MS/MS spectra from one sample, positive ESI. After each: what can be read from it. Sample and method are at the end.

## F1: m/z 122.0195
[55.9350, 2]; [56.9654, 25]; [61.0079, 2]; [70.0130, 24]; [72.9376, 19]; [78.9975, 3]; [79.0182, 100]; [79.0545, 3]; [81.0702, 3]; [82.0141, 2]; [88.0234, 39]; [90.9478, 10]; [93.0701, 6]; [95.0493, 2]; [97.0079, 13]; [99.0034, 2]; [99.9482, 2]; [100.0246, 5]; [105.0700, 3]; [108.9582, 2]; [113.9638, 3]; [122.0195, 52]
No confident match or formula. Observed at 4.7 min.

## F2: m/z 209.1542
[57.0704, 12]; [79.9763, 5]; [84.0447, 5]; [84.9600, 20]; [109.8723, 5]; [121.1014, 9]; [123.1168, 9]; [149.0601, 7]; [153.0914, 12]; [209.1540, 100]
Tentative composition C13H21O2+. Observed at 5.7 min.

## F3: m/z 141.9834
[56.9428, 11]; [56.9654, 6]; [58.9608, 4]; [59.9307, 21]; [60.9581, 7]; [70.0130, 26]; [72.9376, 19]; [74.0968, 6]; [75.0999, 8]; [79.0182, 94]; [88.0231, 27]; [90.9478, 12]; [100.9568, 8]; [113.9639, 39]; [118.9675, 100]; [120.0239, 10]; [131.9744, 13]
Fragments with one fitting formula: 79.0182 C5H3O+. Observed at 6.8 min.

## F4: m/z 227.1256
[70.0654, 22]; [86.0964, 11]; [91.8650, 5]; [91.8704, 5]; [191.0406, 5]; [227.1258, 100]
Fragments with one fitting formula: 86.0964 C5H12N+, 70.0654 C4H8N+. Observed at 3.5 min.

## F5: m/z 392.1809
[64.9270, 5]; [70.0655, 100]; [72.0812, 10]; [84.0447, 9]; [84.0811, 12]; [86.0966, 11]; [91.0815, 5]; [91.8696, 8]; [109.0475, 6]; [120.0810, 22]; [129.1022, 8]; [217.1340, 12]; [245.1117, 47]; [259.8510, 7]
Ion C19H26N3O6+, likely [M+H]+ of C19H25N3O6; structure open. Observed at 2.1 min.
Chance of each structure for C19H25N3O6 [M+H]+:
  Pro-Phe-Glu, O=C(O)CCC(NC(=O)C(Cc1ccccc1)NC(=O)C1CCCN1)C(=O)O, p=9%
  Pro-Glu-Phe, O=C(O)CCC(NC(=O)C1CCCN1)C(=O)NC(Cc1ccccc1)C(=O)O, p=9%
  COC(=O)C(CC(=O)O)NC(=O)C1CCCN1C(=O)C(N)Cc1ccccc1 (in silico), p=3%
  not listed, p=79%
Peak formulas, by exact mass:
  217.1340 = C13H17N2O+
  129.1022 = C6H13N2O+
  120.0810 = C8H10N+
  86.0966 = C5H12N+
  84.0811 = C5H10N+
  84.0447 = C4H6NO+
  72.0812 = C4H10N+
  70.0655 = C4H8N+

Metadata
Species: Pseudomonas psychrophila
Acquired on: Q Exactive
Preparation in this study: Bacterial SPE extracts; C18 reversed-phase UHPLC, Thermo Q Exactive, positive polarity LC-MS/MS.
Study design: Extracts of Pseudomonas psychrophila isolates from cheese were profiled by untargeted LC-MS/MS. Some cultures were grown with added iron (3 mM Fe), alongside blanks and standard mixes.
Method: C18 RP, positive, Q Exactive
Study: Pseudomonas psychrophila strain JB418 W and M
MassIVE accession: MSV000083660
